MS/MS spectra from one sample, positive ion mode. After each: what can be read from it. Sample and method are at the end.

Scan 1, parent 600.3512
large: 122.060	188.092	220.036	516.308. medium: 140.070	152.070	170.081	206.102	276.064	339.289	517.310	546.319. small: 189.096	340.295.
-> Precursor loses 3 H2O to 546.319. Low-mass fragments fit 170.081 C8H12NO3+, 122.060 C7H8NO+. No formula scored well. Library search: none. Eluted at 7.0 min.

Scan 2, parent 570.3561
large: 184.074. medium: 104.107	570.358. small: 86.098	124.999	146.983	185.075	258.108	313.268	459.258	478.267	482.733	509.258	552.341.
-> Likely the lipid LPC 22:5 (C30H52NO7P, [M+H]+). (p = 0.88). Eluted at 7.0 min.
Peak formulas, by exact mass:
  104.107 C5H14NO+
  124.999 C2H6O4P+
  184.074 C5H15NO4P+
  570.358 C30H53NO7P+ (precursor)

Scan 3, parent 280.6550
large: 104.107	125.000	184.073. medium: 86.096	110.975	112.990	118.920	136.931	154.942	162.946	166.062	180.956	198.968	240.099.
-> Reads as inorganic or metal-containing ion. A better scan would help confirm this. (p = 0.78). Eluted at 7.1 min.

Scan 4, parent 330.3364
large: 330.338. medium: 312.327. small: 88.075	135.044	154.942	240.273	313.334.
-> Tentative composition C20H44NO2+. Eluted at 7.2 min.

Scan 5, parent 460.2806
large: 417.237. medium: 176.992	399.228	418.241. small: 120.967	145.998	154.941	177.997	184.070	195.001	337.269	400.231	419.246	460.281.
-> Tentatively the lipid LPE O-16:1 (C21H44NO6P, [M+Na]+). (p = 0.54). Eluted at 7.2 min.
Peak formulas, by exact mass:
  145.998 C2H6NNaO3P+
  176.992 C3H7NaO5P+
  399.228 C19H37NaO5P+ (loss of C2H7NO)
  417.237 C19H39NaO6P+ (loss of C2H5N)
  460.281 C21H44NNaO6P+ (precursor)

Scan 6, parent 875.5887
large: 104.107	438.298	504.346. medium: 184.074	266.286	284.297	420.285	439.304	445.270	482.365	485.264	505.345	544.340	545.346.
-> Tentatively the lipid LPE O-16:1 (C21H44NO6P, [2M+H]+). This ion alone may not settle the call. (p = 0.66). Eluted at 7.2 min.
Peak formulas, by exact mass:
  104.107 C5H14NO+
  420.285 C21H43NO5P+
  504.346 C26H51NO6P+

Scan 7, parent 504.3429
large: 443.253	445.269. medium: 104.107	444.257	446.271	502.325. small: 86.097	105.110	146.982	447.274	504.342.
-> Ion formula C24H52NNaO6P+; adduct and structure open. Eluted at 7.2 min.

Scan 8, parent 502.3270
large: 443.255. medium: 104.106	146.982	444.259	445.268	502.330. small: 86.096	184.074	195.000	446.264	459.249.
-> Ion formula C24H50NNaO6P+; adduct and structure open. Eluted at 7.3 min.

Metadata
Source given for the study: food metagenome
Instrument: maXis
Extract: ethanol
Method: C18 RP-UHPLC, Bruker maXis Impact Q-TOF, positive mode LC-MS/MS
Material: food and beverage
Project: Global Foodomics dataset 3500
